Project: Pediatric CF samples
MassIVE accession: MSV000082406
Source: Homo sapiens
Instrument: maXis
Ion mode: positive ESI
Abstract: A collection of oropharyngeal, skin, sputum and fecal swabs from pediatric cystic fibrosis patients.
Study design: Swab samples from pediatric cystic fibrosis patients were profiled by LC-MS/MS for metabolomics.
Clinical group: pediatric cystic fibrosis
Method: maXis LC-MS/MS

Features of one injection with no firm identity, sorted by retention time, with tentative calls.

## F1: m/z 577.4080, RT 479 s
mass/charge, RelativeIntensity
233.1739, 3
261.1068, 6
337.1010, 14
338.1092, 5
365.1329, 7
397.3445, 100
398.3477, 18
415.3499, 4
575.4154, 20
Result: Precursor loses C6H12O6 to 397.3445. Ion formula probably C34H57O7+. This scan alone may not settle the call.
Ranked candidates for C34H56O7 [M+H]+: CC(C)C(C)CCC(C)C1CCC2C3CC=C4CC(OC5OC(CO)C(O)C(O)C5O)CCC4(C)C3C(=O)CC12C (0.11) | CC1CCC2(CC3CC4C5CCC6CC(OC7OC(CO)C(O)C(O)C7O)CCC6(C)C5CCC4(C)C3C2C)OC1 (0.07) | something else (0.82)

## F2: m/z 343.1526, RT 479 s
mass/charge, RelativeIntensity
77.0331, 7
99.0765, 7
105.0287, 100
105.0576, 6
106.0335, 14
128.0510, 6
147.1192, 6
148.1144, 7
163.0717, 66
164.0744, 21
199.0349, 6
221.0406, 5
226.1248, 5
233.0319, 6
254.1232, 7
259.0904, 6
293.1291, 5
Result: Composition C20H23O5+; not identified further. Some main peaks are unassigned, so the spectrum may be mixed.

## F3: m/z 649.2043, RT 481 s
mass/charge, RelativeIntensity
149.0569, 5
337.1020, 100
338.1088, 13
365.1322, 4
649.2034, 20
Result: Candidate ion formulas, none certain: C24H38N2NaO17+ (87% of fragment height).

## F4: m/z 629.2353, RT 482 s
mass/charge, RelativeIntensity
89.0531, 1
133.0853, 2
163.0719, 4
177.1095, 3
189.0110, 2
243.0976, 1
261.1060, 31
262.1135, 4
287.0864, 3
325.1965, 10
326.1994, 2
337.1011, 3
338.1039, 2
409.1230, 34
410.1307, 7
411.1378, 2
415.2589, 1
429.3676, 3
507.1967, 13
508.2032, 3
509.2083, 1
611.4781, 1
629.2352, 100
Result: Ion formula probably C34H38NaO10+.

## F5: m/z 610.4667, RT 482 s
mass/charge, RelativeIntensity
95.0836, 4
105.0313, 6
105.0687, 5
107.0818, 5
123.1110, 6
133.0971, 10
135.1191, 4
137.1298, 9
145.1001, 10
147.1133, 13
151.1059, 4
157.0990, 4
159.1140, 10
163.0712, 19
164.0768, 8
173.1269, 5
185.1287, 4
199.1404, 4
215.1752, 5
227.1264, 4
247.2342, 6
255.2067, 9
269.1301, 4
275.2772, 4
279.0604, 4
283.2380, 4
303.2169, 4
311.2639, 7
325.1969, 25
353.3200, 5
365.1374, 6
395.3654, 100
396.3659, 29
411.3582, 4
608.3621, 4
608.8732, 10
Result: Composition C35H64NO7+; not identified further. This scan alone may not settle the call. Some main peaks are unassigned, so the spectrum may be mixed.

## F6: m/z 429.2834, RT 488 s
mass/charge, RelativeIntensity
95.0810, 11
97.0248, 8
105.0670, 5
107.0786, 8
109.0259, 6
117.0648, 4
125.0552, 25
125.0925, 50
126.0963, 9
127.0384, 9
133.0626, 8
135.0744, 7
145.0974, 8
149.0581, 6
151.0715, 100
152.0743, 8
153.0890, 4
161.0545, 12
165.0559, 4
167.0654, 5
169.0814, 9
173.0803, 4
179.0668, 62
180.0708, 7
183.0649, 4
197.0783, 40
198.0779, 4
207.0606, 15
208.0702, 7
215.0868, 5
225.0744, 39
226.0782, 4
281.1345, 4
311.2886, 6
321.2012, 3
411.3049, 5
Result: Ion formula probably C23H41O7+. This ion alone may not settle the call. Some main peaks are unassigned, so the spectrum may be mixed.

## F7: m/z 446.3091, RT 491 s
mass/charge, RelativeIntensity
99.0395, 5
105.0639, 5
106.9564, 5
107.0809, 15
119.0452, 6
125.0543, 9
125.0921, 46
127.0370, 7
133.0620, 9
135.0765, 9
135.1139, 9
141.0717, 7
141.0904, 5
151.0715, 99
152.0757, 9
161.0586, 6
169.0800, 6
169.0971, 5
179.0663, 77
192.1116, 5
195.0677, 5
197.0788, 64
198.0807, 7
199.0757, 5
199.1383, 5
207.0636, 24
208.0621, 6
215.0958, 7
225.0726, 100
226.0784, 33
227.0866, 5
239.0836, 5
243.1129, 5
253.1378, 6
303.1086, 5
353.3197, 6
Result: Fragment formulas: 207.0636 C11H11O4+, 161.0586 C10H9O2+, 141.0904 C8H13O2+. C23H44NO7+; most likely C23H40O7 as [M+NH4]+. No structure assigned. Some main peaks are unassigned, so the spectrum may be mixed.

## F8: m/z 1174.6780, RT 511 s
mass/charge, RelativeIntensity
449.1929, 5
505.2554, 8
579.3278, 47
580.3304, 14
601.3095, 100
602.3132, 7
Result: Ion formula probably C56H106NO20P2+. This ion alone may not settle the call. Some main peaks are unassigned, so the spectrum may be mixed.

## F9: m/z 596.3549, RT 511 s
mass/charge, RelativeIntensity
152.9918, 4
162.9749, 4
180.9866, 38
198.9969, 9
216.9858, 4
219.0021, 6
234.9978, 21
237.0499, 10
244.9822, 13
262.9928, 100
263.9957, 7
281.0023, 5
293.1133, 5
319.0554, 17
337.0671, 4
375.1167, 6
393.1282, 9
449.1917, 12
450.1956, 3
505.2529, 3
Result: Ion formula probably C28H55NO10P+. This ion alone may not settle the call.

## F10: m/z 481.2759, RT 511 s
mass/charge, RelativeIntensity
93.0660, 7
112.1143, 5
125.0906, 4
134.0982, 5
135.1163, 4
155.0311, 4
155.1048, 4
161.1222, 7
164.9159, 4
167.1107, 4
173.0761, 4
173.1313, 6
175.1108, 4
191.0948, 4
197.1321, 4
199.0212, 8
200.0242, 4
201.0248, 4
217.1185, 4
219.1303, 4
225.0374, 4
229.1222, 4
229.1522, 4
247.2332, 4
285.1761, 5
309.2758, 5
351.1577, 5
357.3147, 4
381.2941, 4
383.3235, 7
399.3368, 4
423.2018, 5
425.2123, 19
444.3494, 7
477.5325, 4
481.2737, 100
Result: Precursor loses C4H8 to 425.2123. Ion formula probably C24H42NaO8+. This ion alone may not settle the call.

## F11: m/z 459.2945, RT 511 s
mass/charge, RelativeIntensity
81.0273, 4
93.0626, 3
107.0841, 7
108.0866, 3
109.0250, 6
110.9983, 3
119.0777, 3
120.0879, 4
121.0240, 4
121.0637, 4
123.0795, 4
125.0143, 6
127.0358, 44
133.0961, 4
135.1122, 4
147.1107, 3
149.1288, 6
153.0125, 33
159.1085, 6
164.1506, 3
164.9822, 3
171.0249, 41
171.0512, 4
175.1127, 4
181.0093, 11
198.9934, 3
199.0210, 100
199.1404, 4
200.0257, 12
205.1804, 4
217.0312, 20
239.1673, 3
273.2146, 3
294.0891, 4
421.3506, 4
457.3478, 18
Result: Ion formula probably C24H43O8+. This scan alone may not settle the call. Some main peaks are unassigned, so the spectrum may be mixed.

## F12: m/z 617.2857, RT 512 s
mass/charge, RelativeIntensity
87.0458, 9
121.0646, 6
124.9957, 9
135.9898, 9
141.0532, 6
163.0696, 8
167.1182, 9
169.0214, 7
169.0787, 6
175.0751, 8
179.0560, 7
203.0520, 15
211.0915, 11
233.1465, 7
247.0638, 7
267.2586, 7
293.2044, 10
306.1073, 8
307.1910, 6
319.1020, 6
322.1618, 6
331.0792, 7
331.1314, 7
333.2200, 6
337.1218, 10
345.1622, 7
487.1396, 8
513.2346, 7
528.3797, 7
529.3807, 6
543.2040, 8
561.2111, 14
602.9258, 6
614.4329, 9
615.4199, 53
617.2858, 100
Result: Low-mass fragments fit 167.1182 C9H15N2O+, 121.0646 C8H9O+.

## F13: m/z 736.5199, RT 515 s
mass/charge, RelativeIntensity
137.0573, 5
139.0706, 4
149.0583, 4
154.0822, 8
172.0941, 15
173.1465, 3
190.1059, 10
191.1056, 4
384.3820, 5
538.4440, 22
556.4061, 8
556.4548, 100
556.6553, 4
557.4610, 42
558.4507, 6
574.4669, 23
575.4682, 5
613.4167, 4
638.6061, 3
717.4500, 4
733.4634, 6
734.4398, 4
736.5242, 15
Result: Precursor loses C6H10O5 to 574.4669, C6H12O6 to 556.4548. Peaks explained: 574.4669 C32H64NO7+, 556.4548 C32H62NO6+. C38H74NO12+; most likely C38H73NO12 as [M+H]+. No structure assigned.
Ranked candidates for C38H73NO12 [M+H]+: CCCCCCCCCCCCCCCCCCCCCCC(O)C(=O)NC(COC1OC(CO)C(O)C(O)C1O)C(O)C(O)CCCC(=O)O (in silico) (0.13) | something else (0.87)

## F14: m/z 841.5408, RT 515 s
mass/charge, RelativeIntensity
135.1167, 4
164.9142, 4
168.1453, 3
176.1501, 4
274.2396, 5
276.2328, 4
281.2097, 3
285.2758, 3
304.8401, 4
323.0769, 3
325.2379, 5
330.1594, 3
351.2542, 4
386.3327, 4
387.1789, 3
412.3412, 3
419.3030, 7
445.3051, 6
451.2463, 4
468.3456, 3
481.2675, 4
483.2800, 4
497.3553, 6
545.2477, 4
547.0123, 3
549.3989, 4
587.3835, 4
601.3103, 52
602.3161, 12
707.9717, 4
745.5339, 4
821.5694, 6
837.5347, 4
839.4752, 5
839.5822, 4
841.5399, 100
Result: Low-mass fragments fit 135.1167 C10H15+.

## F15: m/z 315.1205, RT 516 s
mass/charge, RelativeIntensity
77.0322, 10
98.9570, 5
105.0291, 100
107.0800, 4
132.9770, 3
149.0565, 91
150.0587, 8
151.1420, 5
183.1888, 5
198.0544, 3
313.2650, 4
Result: Composition C18H19O5+; not identified further. This scan alone may not settle the call. Some main peaks are unassigned, so the spectrum may be mixed.
